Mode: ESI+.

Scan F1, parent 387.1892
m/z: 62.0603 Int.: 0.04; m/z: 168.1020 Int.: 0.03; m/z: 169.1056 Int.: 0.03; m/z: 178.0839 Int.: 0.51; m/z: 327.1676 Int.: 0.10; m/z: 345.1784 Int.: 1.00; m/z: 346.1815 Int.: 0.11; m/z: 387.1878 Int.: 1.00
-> Neutral losses: C2H2O to 345.1784, C2H4O2 to 327.1676. Formula candidates: C19H28N2NaO5+ 0.12. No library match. Retention time: 293 s.

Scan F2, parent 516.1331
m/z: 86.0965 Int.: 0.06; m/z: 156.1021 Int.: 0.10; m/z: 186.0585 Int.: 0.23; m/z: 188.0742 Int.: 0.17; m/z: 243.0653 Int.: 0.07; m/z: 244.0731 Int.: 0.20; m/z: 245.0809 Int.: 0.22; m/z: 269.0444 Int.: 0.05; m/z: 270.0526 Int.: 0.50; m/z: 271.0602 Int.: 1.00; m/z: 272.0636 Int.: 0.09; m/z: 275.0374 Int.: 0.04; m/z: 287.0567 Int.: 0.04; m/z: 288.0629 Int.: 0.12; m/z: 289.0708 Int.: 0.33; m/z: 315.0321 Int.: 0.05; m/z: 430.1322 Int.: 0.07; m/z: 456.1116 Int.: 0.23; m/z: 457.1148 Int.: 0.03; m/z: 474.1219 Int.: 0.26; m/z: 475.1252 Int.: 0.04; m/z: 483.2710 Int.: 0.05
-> Neutral losses: C2H2O to 474.1219, C2H4O2 to 456.1116. By mass alone: 156.1021 C8H14NO2+, 86.0965 C5H12N+. Formula candidates: C25H26NO9S+ 0.21. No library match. Retention time: 302 s.

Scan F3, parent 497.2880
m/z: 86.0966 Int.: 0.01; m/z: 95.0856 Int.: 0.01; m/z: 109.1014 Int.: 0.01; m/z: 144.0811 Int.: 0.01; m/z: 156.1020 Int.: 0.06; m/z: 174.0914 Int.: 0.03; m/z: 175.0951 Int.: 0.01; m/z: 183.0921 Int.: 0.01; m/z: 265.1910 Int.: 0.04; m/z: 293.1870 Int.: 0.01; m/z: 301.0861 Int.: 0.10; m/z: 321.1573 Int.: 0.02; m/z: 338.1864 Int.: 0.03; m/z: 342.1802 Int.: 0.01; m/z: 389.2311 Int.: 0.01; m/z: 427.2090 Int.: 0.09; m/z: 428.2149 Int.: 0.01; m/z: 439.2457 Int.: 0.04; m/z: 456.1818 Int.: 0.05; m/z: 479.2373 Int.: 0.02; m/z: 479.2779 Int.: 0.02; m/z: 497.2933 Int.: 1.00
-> Neutral losses: H2O to 479.2779. By mass alone: 156.1020 C8H14NO2+, 144.0811 C10H10N+, 109.1014 C8H13+, 95.0856 C7H11+, 86.0966 C5H12N+. No confident formula. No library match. Retention time: 300 s.

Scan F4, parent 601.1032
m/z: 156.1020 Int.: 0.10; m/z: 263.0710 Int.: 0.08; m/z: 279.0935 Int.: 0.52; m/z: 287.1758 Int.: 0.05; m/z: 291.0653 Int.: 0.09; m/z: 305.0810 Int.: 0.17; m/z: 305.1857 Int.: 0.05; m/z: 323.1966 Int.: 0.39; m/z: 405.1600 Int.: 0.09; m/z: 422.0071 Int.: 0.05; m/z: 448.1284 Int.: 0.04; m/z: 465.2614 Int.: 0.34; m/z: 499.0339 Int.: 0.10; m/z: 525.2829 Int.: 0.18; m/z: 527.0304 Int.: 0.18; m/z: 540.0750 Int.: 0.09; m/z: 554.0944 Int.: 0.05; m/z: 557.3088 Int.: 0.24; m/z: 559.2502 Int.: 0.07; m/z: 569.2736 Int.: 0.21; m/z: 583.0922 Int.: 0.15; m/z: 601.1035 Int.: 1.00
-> Neutral losses: H2O to 583.0922. By mass alone: 156.1020 C8H14NO2+. No confident formula. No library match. Retention time: 297 s.

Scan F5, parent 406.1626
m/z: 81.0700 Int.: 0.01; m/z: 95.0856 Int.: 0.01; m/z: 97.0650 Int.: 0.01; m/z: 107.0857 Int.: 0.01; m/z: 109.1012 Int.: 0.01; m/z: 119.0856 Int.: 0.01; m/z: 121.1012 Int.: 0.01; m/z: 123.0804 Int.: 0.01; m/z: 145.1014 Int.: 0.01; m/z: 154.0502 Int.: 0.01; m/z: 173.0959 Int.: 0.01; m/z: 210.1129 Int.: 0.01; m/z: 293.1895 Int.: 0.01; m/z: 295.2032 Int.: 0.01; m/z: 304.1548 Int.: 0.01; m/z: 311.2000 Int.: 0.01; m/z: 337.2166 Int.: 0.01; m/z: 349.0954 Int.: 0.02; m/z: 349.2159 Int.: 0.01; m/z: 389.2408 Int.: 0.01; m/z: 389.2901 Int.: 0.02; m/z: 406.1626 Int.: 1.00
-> Composition C22H25NNaO5+; not identified further. Another ion of the same compound would help confirm this. Retention time: 292 s.
Fragment ions: m/z 406.1626 precursor; m/z 304.1548 C17H22NO4+; m/z 293.1895 C21H25O+; m/z 210.1129 C11H16NO3+; m/z 173.0959 C12H13O+; m/z 154.0502 C7H8NO3+; m/z 145.1014 C11H13+; m/z 123.0804 C8H11O+; m/z 121.1012 C9H13+; m/z 119.0856 C9H11+; m/z 109.1012 C8H13+; m/z 107.0857 C8H11+; m/z 97.0650 C6H9O+; m/z 95.0856 C7H11+; m/z 81.0700 C6H9+

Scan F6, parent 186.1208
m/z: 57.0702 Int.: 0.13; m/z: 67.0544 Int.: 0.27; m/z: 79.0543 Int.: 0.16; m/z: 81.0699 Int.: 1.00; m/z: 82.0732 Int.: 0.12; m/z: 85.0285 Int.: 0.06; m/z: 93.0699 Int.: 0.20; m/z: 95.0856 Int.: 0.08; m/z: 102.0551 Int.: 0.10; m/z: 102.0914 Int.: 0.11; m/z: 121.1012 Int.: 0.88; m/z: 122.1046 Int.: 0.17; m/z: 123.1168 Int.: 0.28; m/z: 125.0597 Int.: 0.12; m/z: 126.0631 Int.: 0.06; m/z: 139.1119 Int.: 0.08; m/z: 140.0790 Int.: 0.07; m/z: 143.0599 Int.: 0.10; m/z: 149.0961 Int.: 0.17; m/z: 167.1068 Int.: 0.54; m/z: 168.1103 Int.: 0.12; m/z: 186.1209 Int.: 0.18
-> Ion C10H17O3+, likely [M+H]+ of C10H16O3; structure open. What was isolated is the M+1 isotope of that ion. Retention time: 287 s.

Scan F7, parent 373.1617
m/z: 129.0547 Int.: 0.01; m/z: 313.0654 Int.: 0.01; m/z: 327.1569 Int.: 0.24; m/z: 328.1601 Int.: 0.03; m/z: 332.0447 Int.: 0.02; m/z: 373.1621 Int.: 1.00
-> Tentative composition C19H26NaO6+. Retention time: 287 s.
Fragment ions: m/z 373.1621 precursor; m/z 327.1569 C18H24NaO4+ loss of CH2O2

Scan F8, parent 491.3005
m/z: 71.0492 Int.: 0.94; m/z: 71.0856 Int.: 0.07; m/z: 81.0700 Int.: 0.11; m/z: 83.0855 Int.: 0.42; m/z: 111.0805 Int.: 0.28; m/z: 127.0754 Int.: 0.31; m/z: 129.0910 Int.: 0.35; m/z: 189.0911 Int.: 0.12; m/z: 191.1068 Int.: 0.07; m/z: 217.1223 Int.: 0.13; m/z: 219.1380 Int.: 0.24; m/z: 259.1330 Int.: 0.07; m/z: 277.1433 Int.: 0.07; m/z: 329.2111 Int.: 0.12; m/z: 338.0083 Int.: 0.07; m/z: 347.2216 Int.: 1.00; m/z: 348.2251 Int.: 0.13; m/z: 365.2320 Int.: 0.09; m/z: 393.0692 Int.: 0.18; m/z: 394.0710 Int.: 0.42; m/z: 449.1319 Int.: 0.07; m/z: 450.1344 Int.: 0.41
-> Tentative composition C28H43O7+. Retention time: 285 s.
Fragment ions: m/z 365.2320 C21H33O5+; m/z 347.2216 C21H31O4+; m/z 329.2111 C21H29O3+; m/z 277.1433 C16H21O4+; m/z 259.1330 C16H19O3+; m/z 219.1380 C14H19O2+; m/z 217.1223 C14H17O2+; m/z 191.1068 C12H15O2+; m/z 189.0911 C12H13O2+; m/z 129.0910 C7H13O2+; m/z 127.0754 C7H11O2+; m/z 111.0805 C7H11O+; m/z 83.0855 C6H11+; m/z 81.0700 C6H9+; m/z 71.0856 C5H11+; m/z 71.0492 C4H7O+

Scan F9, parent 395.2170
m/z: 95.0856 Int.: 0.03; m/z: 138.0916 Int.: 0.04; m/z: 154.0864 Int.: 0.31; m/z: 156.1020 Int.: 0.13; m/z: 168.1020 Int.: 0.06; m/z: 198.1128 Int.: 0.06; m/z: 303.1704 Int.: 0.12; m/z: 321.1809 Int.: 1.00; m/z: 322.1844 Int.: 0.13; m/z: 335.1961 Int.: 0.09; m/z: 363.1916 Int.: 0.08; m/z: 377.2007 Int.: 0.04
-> By mass alone: 168.1020 C9H14NO2+, 156.1020 C8H14NO2+, 154.0864 C8H12NO2+. Formula candidates: C20H31N2O6+ 0.11. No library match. Retention time: 289 s.

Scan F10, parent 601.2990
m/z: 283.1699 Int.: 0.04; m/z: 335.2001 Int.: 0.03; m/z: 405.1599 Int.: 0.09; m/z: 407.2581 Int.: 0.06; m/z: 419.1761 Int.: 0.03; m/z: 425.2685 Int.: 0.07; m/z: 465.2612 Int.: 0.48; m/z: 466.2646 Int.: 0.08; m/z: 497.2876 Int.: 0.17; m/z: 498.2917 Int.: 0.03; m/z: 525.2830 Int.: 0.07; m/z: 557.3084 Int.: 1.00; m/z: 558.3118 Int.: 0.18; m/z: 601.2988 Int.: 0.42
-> Ion C31H46NaO10+, likely [M+Na]+ of C31H46O10; structure open. Retention time: 291 s.
Fragment ions: m/z 601.2988 precursor; m/z 557.3084 C30H46NaO8+ loss of CO2; m/z 525.2830 C29H42NaO7+ loss of C2H4O3; m/z 497.2876 C28H42NaO6+; m/z 465.2612 C27H38NaO5+; m/z 425.2685 C27H37O4+; m/z 407.2581 C27H35O3+; m/z 283.1699 C19H23O2+

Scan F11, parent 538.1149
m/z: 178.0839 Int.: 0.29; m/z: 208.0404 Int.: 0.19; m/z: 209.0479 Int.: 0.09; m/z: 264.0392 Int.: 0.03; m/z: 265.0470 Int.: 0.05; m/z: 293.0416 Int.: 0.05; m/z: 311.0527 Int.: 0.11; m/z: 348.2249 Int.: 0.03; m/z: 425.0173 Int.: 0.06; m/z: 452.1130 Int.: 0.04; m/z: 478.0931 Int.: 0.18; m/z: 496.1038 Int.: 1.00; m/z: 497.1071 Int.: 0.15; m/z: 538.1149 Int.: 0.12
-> Neutral losses: C2H2O to 496.1038, C2H4O2 to 478.0931. No confident formula. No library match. Retention time: 302 s.

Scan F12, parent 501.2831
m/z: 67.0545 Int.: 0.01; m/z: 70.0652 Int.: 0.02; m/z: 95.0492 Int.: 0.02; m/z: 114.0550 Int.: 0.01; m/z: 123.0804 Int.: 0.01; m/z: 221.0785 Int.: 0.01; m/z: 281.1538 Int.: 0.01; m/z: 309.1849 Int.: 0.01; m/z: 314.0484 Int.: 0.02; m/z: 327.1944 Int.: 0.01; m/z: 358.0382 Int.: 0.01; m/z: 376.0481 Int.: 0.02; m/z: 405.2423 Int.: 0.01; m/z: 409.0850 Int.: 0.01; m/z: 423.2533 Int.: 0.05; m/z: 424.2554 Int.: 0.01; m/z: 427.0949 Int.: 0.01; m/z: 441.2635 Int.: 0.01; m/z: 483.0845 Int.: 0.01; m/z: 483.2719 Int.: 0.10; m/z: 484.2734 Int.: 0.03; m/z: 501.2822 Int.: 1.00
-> Neutral losses: H2O to 483.2719. By mass alone: 123.0804 C8H11O+, 114.0550 C5H8NO2+, 95.0492 C6H7O+, 70.0652 C4H8N+, 67.0545 C5H7+. No confident formula. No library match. Retention time: 299 s.

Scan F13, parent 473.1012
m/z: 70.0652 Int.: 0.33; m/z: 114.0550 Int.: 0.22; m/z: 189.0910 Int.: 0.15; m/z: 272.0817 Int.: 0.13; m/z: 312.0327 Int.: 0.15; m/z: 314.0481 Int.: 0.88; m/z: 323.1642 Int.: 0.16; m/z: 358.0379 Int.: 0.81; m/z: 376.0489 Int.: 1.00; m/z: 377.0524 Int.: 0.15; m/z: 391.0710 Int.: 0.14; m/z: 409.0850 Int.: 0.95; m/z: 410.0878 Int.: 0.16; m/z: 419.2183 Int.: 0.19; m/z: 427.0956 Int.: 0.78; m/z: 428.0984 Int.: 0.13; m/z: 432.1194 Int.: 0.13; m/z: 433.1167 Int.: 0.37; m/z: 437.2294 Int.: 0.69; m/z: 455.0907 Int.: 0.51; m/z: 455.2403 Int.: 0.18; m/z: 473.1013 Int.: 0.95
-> Ion C22H21N2O8S+, likely [M+H]+ of C22H20N2O8S; structure open. Retention time: 287 s.
Fragment ions: m/z 473.1013 precursor; m/z 455.0907 C22H19N2O7S+ loss of H2O; m/z 427.0956 C21H19N2O6S+ loss of CH2O2; m/z 409.0850 C21H17N2O5S+ loss of CH2O2 + H2O; m/z 376.0489 C17H14NO7S+ loss of C5H7NO; m/z 358.0379 C17H12NO6S+; m/z 314.0481 C16H12NO4S+; m/z 312.0327 C16H10NO4S+; m/z 189.0910 C12H13O2+; m/z 114.0550 C5H8NO2+; m/z 70.0652 C4H8N+

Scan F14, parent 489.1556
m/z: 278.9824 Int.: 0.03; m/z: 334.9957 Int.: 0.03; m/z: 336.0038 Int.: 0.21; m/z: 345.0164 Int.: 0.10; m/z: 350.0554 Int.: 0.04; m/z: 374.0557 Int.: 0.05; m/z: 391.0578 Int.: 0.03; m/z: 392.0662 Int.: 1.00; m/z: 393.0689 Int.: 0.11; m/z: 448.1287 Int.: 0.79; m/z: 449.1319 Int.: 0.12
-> No confident formula. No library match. Retention time: 286 s.

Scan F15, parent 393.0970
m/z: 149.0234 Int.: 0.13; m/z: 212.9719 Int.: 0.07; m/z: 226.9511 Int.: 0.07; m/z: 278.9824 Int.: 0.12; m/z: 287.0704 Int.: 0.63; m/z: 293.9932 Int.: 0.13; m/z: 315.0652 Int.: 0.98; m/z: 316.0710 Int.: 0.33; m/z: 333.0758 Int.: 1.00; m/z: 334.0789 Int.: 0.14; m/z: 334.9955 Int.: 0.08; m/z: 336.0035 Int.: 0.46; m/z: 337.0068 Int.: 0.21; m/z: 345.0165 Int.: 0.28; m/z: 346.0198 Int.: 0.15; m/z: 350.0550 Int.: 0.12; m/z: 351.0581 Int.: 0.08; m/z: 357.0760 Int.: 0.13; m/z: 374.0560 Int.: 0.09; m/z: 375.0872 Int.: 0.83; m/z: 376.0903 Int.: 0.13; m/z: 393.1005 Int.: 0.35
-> Ion C22H17O7+, likely [M+H]+ of C22H16O7; structure open. Retention time: 293 s.
Fragment ions: m/z 393.1005 precursor; m/z 375.0872 C22H15O6+ loss of H2O; m/z 357.0760 C22H13O5+ loss of 2 H2O; m/z 333.0758 C20H13O5+ loss of C2H4O2; m/z 315.0652 C20H11O4+ loss of C2H6O3; m/z 287.0704 C19H11O3+; m/z 149.0234 C8H5O3+

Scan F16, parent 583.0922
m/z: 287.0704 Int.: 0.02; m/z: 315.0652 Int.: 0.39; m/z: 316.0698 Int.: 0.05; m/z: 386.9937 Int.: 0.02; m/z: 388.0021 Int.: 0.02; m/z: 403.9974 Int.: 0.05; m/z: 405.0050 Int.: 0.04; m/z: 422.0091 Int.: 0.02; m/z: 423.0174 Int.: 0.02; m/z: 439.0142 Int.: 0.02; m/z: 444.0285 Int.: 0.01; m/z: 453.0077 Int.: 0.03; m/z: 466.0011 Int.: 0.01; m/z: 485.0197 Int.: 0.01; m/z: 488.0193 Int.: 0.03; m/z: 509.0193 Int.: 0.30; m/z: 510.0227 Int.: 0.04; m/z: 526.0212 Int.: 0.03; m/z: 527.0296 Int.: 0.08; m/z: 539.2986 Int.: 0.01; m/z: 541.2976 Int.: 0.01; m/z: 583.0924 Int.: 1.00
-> Neutral losses: C4H8 to 527.0296. Formula candidates: C24H28BrN2O10+ 0.14. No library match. Retention time: 303 s.

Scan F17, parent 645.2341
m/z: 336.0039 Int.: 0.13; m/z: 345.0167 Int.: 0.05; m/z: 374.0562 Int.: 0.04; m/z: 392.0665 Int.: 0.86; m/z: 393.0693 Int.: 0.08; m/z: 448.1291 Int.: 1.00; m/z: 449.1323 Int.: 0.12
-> Tentative composition C33H39O13+. What was isolated is the M+2 isotope of that ion. Retention time: 288 s.

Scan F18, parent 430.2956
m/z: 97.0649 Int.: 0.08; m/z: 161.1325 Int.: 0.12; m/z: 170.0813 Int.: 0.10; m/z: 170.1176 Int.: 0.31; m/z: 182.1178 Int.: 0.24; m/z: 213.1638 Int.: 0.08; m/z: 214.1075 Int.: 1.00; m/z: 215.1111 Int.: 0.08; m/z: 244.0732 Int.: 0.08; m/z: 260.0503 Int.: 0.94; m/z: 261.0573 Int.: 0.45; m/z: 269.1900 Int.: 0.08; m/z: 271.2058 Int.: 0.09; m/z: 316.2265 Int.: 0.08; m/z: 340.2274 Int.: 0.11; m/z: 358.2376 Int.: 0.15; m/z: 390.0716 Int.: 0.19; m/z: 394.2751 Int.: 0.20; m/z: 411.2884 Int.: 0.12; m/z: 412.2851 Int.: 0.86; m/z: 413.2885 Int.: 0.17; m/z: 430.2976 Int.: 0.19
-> [M+H]+ of C26H39NO4; probably CCC(C)c1c(O)c(C(=O)C2C3C(C)CC(C)CC3C=CC2C2(C)OC2C)c(O)n1C or a near isomer. Retention time: 302 s.
Possible structures for C26H39NO4 [M+H]+ (probability): CCC(C)c1c(O)c(C(=O)C2C3C(C)CC(C)CC3C=CC2C2(C)OC2C)c(O)n1C: 0.20; none of these: 0.80
Fragment ions: m/z 430.2976 precursor; m/z 412.2851 C26H38NO3+ loss of H2O; m/z 394.2751 C26H36NO2+ loss of 2 H2O; m/z 358.2376 C22H32NO3+ loss of C4H8O; m/z 340.2274 C22H30NO2+ loss of C4H10O2; m/z 316.2265 C20H30NO2+; m/z 271.2058 C19H27O+; m/z 269.1900 C19H25O+; m/z 214.1075 C10H16NO4+; m/z 213.1638 C16H21+; m/z 182.1178 C10H16NO2+; m/z 170.1176 C9H16NO2+; m/z 170.0813 C8H12NO3+; m/z 161.1325 C12H17+; m/z 97.0649 C6H9O+

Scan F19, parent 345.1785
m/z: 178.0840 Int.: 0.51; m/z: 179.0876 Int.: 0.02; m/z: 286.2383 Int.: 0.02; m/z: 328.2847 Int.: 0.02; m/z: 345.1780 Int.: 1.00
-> Tentative composition C17H26N2NaO4+. Another ion of the same compound would help confirm this. Retention time: 298 s.
Fragment ions: m/z 345.1780 precursor; m/z 178.0840 C8H13NNaO2+

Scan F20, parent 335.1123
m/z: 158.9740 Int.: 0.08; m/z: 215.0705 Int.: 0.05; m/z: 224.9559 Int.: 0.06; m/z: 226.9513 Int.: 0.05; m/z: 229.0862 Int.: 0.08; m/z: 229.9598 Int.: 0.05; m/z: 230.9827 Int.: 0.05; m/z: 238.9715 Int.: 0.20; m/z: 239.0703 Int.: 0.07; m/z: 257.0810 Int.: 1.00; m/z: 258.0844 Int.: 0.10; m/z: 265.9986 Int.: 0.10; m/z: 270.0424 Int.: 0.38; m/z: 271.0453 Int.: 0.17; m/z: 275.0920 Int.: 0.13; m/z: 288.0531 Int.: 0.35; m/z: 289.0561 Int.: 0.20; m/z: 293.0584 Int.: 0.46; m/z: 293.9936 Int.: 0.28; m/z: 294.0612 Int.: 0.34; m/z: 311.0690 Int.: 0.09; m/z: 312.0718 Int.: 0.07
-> Ion C17H19O7+, likely [M+H]+ of C17H18O7; structure open. Much of the strong signal is not assigned to this ion. Retention time: 295 s.

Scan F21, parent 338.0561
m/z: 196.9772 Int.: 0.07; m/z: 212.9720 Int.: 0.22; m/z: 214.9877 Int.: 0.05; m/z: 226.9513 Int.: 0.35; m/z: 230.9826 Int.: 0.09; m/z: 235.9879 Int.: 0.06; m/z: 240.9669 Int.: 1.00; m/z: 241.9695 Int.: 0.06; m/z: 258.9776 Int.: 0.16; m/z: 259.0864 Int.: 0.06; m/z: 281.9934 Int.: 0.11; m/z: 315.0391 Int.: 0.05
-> Reads as inorganic or metal-containing ion. Retention time: 287 s.

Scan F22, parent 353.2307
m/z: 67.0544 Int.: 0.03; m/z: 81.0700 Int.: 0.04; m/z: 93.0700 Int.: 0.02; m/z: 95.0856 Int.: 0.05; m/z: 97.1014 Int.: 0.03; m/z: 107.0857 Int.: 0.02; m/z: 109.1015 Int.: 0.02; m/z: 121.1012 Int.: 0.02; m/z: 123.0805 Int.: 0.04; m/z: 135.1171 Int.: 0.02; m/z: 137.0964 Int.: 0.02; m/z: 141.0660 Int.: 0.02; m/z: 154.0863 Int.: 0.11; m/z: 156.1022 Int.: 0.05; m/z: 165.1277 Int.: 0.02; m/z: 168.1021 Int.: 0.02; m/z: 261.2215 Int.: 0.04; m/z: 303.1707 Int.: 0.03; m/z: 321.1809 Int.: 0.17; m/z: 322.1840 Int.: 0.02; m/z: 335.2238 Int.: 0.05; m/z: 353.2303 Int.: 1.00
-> Ion C18H34NaO5+, likely [M+Na]+ of C18H34O5; structure open. Retention time: 300 s.

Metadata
Sample origin: Alternaria
Acquired on: Q Exactive
Preparation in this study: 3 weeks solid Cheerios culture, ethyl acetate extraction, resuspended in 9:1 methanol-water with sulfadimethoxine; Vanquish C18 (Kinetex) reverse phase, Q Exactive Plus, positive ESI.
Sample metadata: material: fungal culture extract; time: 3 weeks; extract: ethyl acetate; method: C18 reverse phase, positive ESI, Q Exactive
Project: Chemical and Genetic Fungal Diversity
Repository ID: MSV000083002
